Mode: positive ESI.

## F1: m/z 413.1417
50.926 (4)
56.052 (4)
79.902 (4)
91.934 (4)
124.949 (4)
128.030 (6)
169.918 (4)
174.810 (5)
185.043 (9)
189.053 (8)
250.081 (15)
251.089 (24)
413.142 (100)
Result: Ion C17H26NaO10+, likely [M+Na]+ of C17H26O10; structure open. A better scan would help confirm this. (p = 0.93). Eluted at 0.8 min.
Fragment ions: m/z 413.142 C17H26NaO10+ precursor; m/z 251.089 C11H16NaO5+; m/z 250.081 C11H15NaO5+•; m/z 189.053 C9H10NaO3+; m/z 185.043 C6H10NaO5+
Candidates for C17H26O10 [M+Na]+, with the chance of each: 46% COc1cc(CC(O)CO)cc(OC)c1OC1OC(CO)C(O)C(O)C1O; 54% something else

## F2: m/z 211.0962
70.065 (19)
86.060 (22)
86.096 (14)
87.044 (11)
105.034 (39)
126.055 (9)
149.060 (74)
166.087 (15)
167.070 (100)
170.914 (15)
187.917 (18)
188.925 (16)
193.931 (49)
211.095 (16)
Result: Fragments with one fitting formula: 87.044 C4H7O2+, 86.060 C4H8NO+, 70.065 C4H8N+. Often a marker: 70.065 (proline immonium); isomers are possible. No formula scored well. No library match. Eluted at 0.8 min.

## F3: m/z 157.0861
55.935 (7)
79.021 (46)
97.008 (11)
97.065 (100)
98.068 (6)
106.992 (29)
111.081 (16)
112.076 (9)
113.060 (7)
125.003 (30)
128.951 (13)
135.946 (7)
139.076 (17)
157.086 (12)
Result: Ion C8H13O3+, likely [M+H]+ of C8H12O3; structure open. (p = 0.81). Eluted at 0.8 min.
Fragment ions: m/z 157.086 C8H13O3+ precursor; m/z 139.076 C8H11O2+ (H2O lost); m/z 113.060 C6H9O2+ (C2H4O lost); m/z 111.081 C7H11O+ (CH2O2 lost); m/z 97.065 C6H9O+ (C2H4O2 lost)

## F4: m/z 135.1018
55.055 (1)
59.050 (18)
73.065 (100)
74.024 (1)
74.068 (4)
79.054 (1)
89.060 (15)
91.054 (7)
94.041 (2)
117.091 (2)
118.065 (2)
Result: [M+H]+ of C6H14O3, probably 2-(2-Ethoxyethoxy)ethanol, CCOCCOCCO. Likely class: Organooxygen compounds. (p = 0.80). Eluted at 0.8 min.
Fragment ions: m/z 89.060 C4H9O2+ (C2H6O lost); m/z 73.065 C4H9O+ (piece *CCOCC); m/z 59.050 C3H7O+ (C3H8O2 lost)
Candidates for C6H14O3 [M+H]+, with the chance of each: 80% 2-(2-Ethoxyethoxy)ethanol, CCOCCOCCO; 20% something else

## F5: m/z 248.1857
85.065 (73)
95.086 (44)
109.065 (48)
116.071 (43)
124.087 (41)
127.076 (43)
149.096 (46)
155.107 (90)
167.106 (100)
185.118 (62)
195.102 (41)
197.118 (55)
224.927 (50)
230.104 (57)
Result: Tentative composition C12H26NO4+. (p = 0.81). Eluted at 0.8 min.
Fragment ions: m/z 185.118 C10H17O3+ (C2H9NO lost); m/z 167.106 C10H15O2+ (C2H11NO2 lost); m/z 155.107 C9H15O2+ (C3H11NO2 lost); m/z 149.096 C10H13O+ (C2H13NO3 lost); m/z 127.076 C7H11O2+; m/z 109.065 C7H9O+; m/z 95.086 C7H11+; m/z 85.065 C5H9O+

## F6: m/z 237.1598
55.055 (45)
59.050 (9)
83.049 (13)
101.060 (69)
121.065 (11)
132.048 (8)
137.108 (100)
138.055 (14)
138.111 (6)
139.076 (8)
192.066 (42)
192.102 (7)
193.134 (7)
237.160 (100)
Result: Tentative composition C13H21N2O2+. (p = 0.75). Eluted at 0.8 min.
Fragment ions: m/z 237.160 C13H21N2O2+ precursor; m/z 193.134 C11H17N2O+ (C2H4O lost); m/z 192.102 C11H14NO2+ (C2H7N lost); m/z 139.076 C8H11O2+ (C5H10N2 lost); m/z 138.055 C7H8NO2+ (C6H13N lost); m/z 137.108 C8H13N2+; m/z 121.065 C8H9O+; m/z 101.060 C5H9O2+; m/z 83.049 C5H7O+; m/z 59.050 C3H7O+; m/z 55.055 C4H7+

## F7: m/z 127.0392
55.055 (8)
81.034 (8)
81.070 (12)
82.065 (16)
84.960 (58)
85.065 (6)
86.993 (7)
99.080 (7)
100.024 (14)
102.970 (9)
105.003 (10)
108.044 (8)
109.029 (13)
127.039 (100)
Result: Tentative composition C6H7O3+. A better scan would help confirm this. Eluted at 0.8 min.

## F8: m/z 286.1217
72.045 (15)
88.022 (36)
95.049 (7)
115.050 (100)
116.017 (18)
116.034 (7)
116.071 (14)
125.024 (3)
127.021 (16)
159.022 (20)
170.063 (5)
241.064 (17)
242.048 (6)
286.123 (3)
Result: Tentative composition C12H20N3O3S+. (p = 0.52). Eluted at 0.8 min.
Fragment ions: m/z 286.123 C12H20N3O3S+ precursor; m/z 241.064 C10H13N2O3S+ (C2H7N lost); m/z 170.063 C8H12NOS+; m/z 159.022 C5H7N2O2S+; m/z 127.021 C6H7OS+; m/z 116.071 C5H10NO2+; m/z 116.034 C4H6NO3+; m/z 116.017 C4H6NOS+; m/z 115.050 C4H7N2O2+; m/z 95.049 C6H7O+; m/z 88.022 C3H6NS+; m/z 72.045 C3H6NO+

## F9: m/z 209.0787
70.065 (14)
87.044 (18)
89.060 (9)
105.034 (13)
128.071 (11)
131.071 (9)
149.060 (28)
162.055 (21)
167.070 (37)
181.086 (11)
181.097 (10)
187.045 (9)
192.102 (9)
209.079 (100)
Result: Fragments with one fitting formula: 131.071 C6H11O3+, 128.071 C6H10NO2+, 89.060 C4H9O2+, 87.044 C4H7O2+, 70.065 C4H8N+. Often a marker: 89.060 (polyethylene glycol unit), 70.065 (proline immonium); isomers are possible. No formula scored well. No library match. Eluted at 0.8 min.

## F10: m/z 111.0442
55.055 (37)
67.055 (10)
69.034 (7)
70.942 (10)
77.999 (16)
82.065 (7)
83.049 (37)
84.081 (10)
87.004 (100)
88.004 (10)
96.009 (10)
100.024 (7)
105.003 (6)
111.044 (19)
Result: Precursor loses CO to 83.049. Fragments with one fitting formula: 83.049 C5H7O+, 69.034 C4H5O+, 67.055 C5H7+, 55.055 C4H7+. No formula scored well. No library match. Eluted at 0.8 min.

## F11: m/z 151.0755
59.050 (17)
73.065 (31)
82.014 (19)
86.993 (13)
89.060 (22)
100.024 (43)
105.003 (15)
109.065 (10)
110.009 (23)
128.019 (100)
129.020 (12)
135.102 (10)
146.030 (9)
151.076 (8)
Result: Ion C9H11O2+, likely [M+H]+ of C9H10O2; structure open. Some main peaks are unassigned, so the spectrum may be mixed. Eluted at 0.9 min.

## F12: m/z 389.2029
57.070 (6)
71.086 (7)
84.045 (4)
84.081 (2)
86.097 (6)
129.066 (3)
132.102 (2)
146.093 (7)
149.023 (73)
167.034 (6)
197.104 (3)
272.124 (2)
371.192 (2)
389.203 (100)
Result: Ion C16H29N4O7+, likely [M+H]+ of C16H28N4O7; structure open. A better scan would help confirm this. (p = 0.91). Eluted at 0.9 min.
Fragment ions: m/z 389.203 C16H29N4O7+ precursor; m/z 167.034 C8H7O4+; m/z 149.023 C8H5O3+; m/z 146.093 C5H12N3O2+; m/z 86.097 C5H12N+; m/z 84.045 C4H6NO+; m/z 71.086 C5H11+; m/z 57.070 C4H9+
Candidates for C16H28N4O7 [M+H]+, with the chance of each: 16% Glu-Gln-Leu, CC(C)CC(NC(=O)C(CCC(N)=O)NC(=O)C(N)CCC(=O)O)C(=O)O; 6% Gln-Glu-Leu, CC(C)CC(NC(=O)C(CCC(=O)O)NC(=O)C(N)CCC(N)=O)C(=O)O; 3% Glu-Gln-Ile, CCC(C)C(NC(=O)C(CCC(N)=O)NC(=O)C(N)CCC(=O)O)C(=O)O; 75% something else

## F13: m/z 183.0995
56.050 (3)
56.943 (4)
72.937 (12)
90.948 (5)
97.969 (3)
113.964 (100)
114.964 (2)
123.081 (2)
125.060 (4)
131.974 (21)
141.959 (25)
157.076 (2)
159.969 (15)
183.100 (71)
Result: Reads as inorganic or metal-containing ion. (p = 0.80). Eluted at 0.9 min.

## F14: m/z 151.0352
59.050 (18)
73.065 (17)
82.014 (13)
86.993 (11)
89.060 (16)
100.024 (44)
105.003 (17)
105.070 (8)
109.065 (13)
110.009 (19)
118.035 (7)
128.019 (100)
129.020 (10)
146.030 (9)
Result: Probably not a sample metabolite as such: magnesium adduct ion, MgC5H7N2O2+. (p = 0.79). Eluted at 0.9 min.

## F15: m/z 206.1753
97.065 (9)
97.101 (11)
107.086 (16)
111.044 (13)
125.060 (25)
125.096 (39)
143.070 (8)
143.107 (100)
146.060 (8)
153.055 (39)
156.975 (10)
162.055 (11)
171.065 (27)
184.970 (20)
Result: Ion C10H24NO3+, likely [M+NH4]+ of C10H20O3; structure open. (p = 0.83). Eluted at 0.9 min.
Fragment ions: m/z 143.107 C8H15O2+ (C2H9NO lost); m/z 125.096 C8H13O+ (C2H11NO2 lost); m/z 107.086 C8H11+ (C2H13NO3 lost); m/z 97.101 C7H13+; m/z 97.065 C6H9O+

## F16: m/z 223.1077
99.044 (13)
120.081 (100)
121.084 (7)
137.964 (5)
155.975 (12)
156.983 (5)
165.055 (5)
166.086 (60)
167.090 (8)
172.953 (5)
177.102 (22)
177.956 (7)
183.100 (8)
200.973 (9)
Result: [M+H]+ of C11H14N2O3; probably Glycyl-phenylalanine, NCC(=O)NC(Cc1ccccc1)C(=O)O or a near isomer. Likely class: Carboxylic acids and derivatives. (p = 0.86). Eluted at 0.9 min.
Fragment ions: m/z 177.102 C10H13N2O+ (CH2O2 lost); m/z 166.086 C9H12NO2+ (C2H3NO lost); m/z 165.055 C9H9O3+ (C2H6N2 lost); m/z 120.081 C8H10N+; m/z 99.044 C5H7O2+
Candidates for C11H14N2O3 [M+H]+, with the chance of each: 86% Glycyl-phenylalanine, NCC(=O)NC(Cc1ccccc1)C(=O)O; 14% something else

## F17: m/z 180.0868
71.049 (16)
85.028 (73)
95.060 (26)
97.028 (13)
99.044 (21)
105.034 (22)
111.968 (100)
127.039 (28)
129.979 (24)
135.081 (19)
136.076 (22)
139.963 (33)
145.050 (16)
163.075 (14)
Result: Ion C6H14NO5+, likely [M+NH4]+ of C6H10O5; structure open. Some main peaks are unassigned, so the spectrum may be mixed. Eluted at 0.9 min.

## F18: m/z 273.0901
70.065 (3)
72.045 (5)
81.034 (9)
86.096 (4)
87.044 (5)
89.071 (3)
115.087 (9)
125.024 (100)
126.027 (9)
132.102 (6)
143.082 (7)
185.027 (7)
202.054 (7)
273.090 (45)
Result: Tentative composition C11H17N2O4S+. (p = 0.51). Eluted at 1.0 min.
Fragment ions: m/z 273.090 C11H17N2O4S+ precursor; m/z 202.054 C8H12NO3S+ (C3H5NO lost); m/z 185.027 C8H9O3S+ (C3H8N2O lost); m/z 143.082 C6H11N2O2+; m/z 132.102 C6H14NO2+; m/z 125.024 C6H5O3+; m/z 115.087 C5H11N2O+; m/z 87.044 C4H7O2+; m/z 86.096 C5H12N+; m/z 81.034 C5H5O+; m/z 72.045 C3H6NO+

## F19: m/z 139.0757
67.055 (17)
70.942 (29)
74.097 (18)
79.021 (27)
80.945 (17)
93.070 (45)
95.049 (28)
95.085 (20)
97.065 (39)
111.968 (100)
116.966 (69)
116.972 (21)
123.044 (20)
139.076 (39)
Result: Tentative composition C8H11O2+. Another ion of the same compound would help confirm this. Eluted at 1.0 min.

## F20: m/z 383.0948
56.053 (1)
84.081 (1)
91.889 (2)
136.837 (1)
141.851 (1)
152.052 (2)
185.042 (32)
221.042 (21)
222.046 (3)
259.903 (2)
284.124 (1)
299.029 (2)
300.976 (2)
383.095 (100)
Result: [M+Na]+ of C15H20O10; probably Benzoic acid + 1O, 2MeO, O-Hex, COc1cc(C(=O)OC2OC(CO)C(O)C(O)C2O)cc(OC)c1O or a near isomer. Likely class: Tannins. (p = 0.78). Eluted at 1.0 min.
Fragment ions: m/z 383.095 C15H20NaO10+ precursor; m/z 221.042 C9H10NaO5+; m/z 185.042 C6H10NaO5+
Candidates for C15H20O10 [M+Na]+, with the chance of each: 13% Benzoic acid + 1O, 2MeO, O-Hex, COc1cc(C(=O)OC2OC(CO)C(O)C(O)C2O)cc(OC)c1O; 4% Glucosyringic acid, COc1cc(C(=O)O)cc(OC)c1OC1OC(CO)C(O)C(O)C1O; 83% something else

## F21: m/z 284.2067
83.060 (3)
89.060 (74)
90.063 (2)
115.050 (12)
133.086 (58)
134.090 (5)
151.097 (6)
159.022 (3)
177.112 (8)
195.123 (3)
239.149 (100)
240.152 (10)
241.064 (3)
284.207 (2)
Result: Tentatively 3,6,9,12,15-Pentaoxaheptadecan-1-ol, CCOCCOCCOCCOCCOCCO (C12H26O6, [M+NH4]+). Likely class: Organooxygen compounds. (p = 0.54). Eluted at 1.0 min.
Fragment ions: m/z 284.207 C12H30NO6+ precursor; m/z 239.149 C10H23O6+ (C2H7N lost); m/z 151.097 C6H15O4+; m/z 133.086 C6H13O3+; m/z 89.060 C4H9O2+
Candidates for C12H26O6 [M+NH4]+, with the chance of each: 54% 3,6,9,12,15-Pentaoxaheptadecan-1-ol, CCOCCOCCOCCOCCOCCO; 46% something else

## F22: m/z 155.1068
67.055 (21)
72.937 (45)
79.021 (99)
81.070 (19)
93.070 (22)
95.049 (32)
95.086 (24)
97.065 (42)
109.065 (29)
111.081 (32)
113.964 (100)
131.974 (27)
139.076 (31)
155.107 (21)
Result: Precursor loses C2H6O to 109.065, C2H4O2 to 95.086. Fragments with one fitting formula: 139.076 C8H11O2+, 111.081 C7H11O+, 109.065 C7H9O+, 97.065 C6H9O+, 95.086 C7H11+, 95.049 C6H7O+, 93.070 C7H9+, 81.070 C6H9+, 67.055 C5H7+. No formula scored well. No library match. Eluted at 1.0 min.

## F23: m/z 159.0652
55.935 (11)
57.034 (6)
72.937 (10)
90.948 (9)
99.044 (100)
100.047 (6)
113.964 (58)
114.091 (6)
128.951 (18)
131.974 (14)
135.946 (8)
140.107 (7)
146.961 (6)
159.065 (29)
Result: Tentative composition C7H11O4+. Eluted at 1.0 min.

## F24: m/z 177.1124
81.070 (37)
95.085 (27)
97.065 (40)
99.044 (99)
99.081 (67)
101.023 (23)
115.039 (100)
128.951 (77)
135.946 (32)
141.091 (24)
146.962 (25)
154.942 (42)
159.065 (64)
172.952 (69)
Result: Tentative composition C8H17O4+. (p = 0.83). Eluted at 1.0 min.
Fragment ions: m/z 141.091 C8H13O2+ (2 H2O lost); m/z 115.039 C5H7O3+ (C3H10O lost); m/z 99.081 C6H11O+ (C2H6O3 lost); m/z 99.044 C5H7O2+ (C3H10O2 lost); m/z 97.065 C6H9O+ (C2H8O3 lost); m/z 95.085 C7H11+ (CH6O4 lost); m/z 81.070 C6H9+ (C2H8O4 lost)
Candidates for C8H16O4 [M+H]+, with the chance of each: 14% 3,8-dihydroxyoctanoic acid, O=C(O)CC(O)CCCCCO; 5% 2-propan-2-yloxane-3,4,5-triol, CC(C)C1OCC(O)C(O)C1O; 81% something else

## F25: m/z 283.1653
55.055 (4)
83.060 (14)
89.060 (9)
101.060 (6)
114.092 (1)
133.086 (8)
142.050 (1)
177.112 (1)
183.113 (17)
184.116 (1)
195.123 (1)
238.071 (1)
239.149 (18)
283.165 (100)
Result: Tentative composition C14H23N2O4+. Another ion of the same compound would help confirm this. (p = 0.61). Eluted at 1.0 min.
Fragment ions: m/z 283.165 C14H23N2O4+ precursor; m/z 183.113 C9H15N2O2+; m/z 142.050 C6H8NO3+; m/z 114.092 C6H12NO+; m/z 101.060 C5H9O2+; m/z 83.060 C4H7N2+; m/z 55.055 C4H7+

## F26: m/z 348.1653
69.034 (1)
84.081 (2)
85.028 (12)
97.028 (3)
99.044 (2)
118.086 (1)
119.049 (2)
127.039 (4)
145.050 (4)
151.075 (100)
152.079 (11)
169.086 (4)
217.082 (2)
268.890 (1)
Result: [M+NH4]+ of C15H22O8; probably COc1cc(CCO)ccc1OC1OC(CO)C(O)C(O)C1O or a near isomer. Likely class: Organooxygen compounds. (p = 0.80). Eluted at 1.0 min.
Fragment ions: m/z 169.086 C9H13O3+; m/z 151.075 C9H11O2+; m/z 85.028 C4H5O2+
Candidates for C15H22O8 [M+NH4]+, with the chance of each: 12% COc1cc(CCO)ccc1OC1OC(CO)C(O)C(O)C1O; 8% COc1cc(CCOC2OC(CO)C(O)C(O)C2O)ccc1O; 3% COc1ccc(CCO)cc1OC1OC(CO)C(O)C(O)C1O (in silico); 77% something else

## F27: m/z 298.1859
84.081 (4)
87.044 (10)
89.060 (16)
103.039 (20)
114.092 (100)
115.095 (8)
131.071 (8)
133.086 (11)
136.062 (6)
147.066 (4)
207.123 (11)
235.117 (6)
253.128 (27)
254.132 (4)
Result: Composition C12H28NO7+; not identified further. A better scan would help confirm this. (p = 0.92). Eluted at 1.0 min.
Fragment ions: m/z 253.128 C10H21O7+ (C2H7N lost); m/z 235.117 C10H19O6+ (C2H9NO lost); m/z 207.123 C9H19O5+ (C3H9NO2 lost); m/z 147.066 C6H11O4+; m/z 133.086 C6H13O3+; m/z 131.071 C6H11O3+; m/z 103.039 C4H7O3+; m/z 89.060 C4H9O2+; m/z 87.044 C4H7O2+

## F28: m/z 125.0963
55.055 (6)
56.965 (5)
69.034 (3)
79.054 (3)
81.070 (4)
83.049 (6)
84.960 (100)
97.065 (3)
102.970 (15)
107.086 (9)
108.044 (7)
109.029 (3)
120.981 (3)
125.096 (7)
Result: Ion C8H13O+, likely [M+H]+ of C8H12O; structure open. Some main peaks are unassigned, so the spectrum may be mixed. Eluted at 1.1 min.

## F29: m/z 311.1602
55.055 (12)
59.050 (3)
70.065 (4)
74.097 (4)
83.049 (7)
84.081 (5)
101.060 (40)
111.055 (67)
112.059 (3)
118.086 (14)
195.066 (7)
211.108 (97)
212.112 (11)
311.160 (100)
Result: Ion C15H23N2O5+, likely [M+H]+ of C15H22N2O5; structure open. A better scan would help confirm this. (p = 0.72). Eluted at 1.1 min.
Fragment ions: m/z 311.160 C15H23N2O5+ precursor; m/z 211.108 C10H15N2O3+; m/z 195.066 C10H11O4+; m/z 118.086 C5H12NO2+; m/z 111.055 C5H7N2O+; m/z 101.060 C5H9O2+; m/z 84.081 C5H10N+; m/z 83.049 C5H7O+; m/z 74.097 C4H12N+; m/z 55.055 C4H7+
